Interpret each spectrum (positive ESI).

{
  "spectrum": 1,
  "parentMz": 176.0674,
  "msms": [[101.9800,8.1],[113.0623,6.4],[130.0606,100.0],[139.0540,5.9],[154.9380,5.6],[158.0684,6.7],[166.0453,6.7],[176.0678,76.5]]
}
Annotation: Ranked ion formulas (unconfirmed): C5H10N3O4+ 0.12. Precursor loses CH2O2 to 130.0606. Eluted at 150 s.

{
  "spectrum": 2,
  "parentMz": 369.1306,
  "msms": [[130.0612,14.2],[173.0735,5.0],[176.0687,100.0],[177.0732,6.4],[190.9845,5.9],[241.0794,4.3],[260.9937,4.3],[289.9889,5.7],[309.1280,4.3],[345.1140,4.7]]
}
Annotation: Tentative composition C16H21N2O8+. (p = 0.74). Eluted at 150 s.
Peak formulas, by exact mass: 176.0687 C10H10NO2+; 241.0794 C10H13N2O5+
Ranked candidates for C16H17NO8 [M+NH4]+: Indolylacetylglucuronide, O=C(Cc1c[nH]c2ccccc12)OC1OC(C(=O)O)C(O)C(O)C1O 23%; O=C(O)Cc1cn(C2OC(C(=O)O)C(O)C(O)C2O)c2ccccc12 (in silico) 6%; other 71%

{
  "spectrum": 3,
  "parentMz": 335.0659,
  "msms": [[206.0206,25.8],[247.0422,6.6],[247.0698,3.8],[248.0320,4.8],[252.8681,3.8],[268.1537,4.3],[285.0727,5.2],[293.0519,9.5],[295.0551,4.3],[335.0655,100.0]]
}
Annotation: Likely Acetaminophen mercapturate, CC(=O)Nc1ccc(O)c(SCC(NC(C)=O)C(=O)O)c1 (C13H16N2O5S, [M+Na]+). Likely class: Carboxylic acids and derivatives. This ion alone may not settle the call. (p = 0.70). Eluted at 128 s.
Peak formulas, by exact mass: 247.0422 C13H11O3S+ (loss of H5N2NaO2); 335.0655 C13H16N2NaO5S+ (precursor)

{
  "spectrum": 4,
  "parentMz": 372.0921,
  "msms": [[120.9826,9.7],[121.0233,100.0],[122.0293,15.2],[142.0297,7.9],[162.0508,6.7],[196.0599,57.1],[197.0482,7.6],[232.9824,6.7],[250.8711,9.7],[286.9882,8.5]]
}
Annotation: Ion formula C15H18NO10+; adduct and structure open. A better scan would help confirm this. Much of the strong signal is not assigned to this ion. Eluted at 100 s.

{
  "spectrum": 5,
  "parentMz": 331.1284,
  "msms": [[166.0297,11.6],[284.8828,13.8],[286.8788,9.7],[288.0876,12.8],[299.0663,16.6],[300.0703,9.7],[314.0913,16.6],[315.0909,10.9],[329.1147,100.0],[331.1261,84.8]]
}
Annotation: Ranked ion formulas (unconfirmed): C17H19N2O5+ 0.35. Eluted at 451 s.

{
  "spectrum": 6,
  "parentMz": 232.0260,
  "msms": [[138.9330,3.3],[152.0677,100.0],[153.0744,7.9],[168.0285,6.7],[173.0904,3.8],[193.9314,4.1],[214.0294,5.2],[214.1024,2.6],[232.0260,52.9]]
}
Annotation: Ion formula C8H10NO5S+; adduct and structure open. A better scan would help confirm this. Much of the strong signal is not assigned to this ion. Eluted at 44 s.

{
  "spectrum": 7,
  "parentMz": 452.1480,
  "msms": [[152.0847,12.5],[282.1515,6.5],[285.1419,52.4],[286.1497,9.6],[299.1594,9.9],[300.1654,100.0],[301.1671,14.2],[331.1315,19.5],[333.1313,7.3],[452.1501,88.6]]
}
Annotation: Ranked ion formulas (unconfirmed): C20H26N3O7S+ 0.13. Eluted at 143 s.

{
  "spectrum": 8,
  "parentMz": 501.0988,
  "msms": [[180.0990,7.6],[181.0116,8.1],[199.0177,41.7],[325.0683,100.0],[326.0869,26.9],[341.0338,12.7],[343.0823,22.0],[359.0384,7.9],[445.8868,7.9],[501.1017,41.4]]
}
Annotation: Tentative composition C22H22NaO12+. (p = 0.54). Eluted at 172 s.

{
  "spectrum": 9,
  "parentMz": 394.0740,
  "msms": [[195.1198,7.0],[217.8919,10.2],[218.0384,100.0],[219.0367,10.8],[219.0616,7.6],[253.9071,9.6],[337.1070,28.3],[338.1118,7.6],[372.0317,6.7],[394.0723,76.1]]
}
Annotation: C15H17NNaO10+; most likely C15H17NO10 as [M+Na]+. No structure assigned. A better scan would help confirm this. (p = 0.92). Eluted at 98 s.
Peak formulas, by exact mass: 219.0616 C10H12NaO4+; 394.0723 C15H17NNaO10+ (precursor)
Ranked candidates for C15H17NO10 [M+Na]+: O=C(O)CNC(=O)c1ccccc1OC1OC(C(=O)O)C(O)C(O)C1O 18%; salicyluric beta-glucuronide, O=C(CNC(=O)c1ccccc1O)OC1OC(C(=O)O)C(O)C(O)C1O 3%; other 79%

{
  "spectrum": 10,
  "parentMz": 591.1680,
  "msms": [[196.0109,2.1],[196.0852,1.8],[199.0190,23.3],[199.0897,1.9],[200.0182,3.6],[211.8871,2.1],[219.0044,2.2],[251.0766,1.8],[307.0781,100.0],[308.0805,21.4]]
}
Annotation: Tentative composition C26H32NaO14+. (p = 0.90). Eluted at 148 s.

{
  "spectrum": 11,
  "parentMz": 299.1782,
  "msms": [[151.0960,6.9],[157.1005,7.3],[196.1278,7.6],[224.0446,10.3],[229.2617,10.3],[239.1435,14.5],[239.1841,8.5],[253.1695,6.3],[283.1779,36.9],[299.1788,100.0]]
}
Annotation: Ranked ion formulas (unconfirmed): C18H23N2O2+ 0.20. Eluted at 415 s.

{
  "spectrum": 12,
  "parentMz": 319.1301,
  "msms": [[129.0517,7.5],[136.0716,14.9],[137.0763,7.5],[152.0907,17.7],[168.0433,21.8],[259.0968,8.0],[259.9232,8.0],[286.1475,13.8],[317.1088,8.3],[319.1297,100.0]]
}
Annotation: Ion formula C19H20NaO3+; adduct and structure open. This ion alone may not settle the call. Eluted at 156 s.

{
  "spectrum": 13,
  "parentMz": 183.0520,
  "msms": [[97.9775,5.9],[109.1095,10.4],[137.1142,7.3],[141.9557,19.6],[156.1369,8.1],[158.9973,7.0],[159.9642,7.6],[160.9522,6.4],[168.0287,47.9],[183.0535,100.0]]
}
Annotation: Reads as inorganic or metal-containing ion. A better scan would help confirm this. (p = 0.78). Eluted at 175 s.

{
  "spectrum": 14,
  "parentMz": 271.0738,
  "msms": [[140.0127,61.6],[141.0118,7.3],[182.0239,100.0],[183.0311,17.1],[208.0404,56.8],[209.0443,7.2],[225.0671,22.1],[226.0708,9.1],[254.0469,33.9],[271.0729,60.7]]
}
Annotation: Ion formula C11H15N2O4S+; adduct and structure open. Likely class: Carboxylic acids and derivatives. (p = 1.00). Eluted at 44 s.
Peak formulas, by exact mass: 141.0118 C5H5N2OS+; 208.0404 C10H10NO2S+ (loss of CH5NO2); 225.0671 C10H13N2O2S+ (loss of CH2O2); 254.0469 C11H12NO4S+ (loss of NH3); 271.0729 C11H15N2O4S+ (precursor)

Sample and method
Source: Homo sapiens
MS platform: maXis
Study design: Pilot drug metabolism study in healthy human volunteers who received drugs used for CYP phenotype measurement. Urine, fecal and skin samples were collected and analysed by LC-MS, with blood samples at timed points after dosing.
Sample: clinical group: healthy; material: urine
Data set: DrugMetabolism
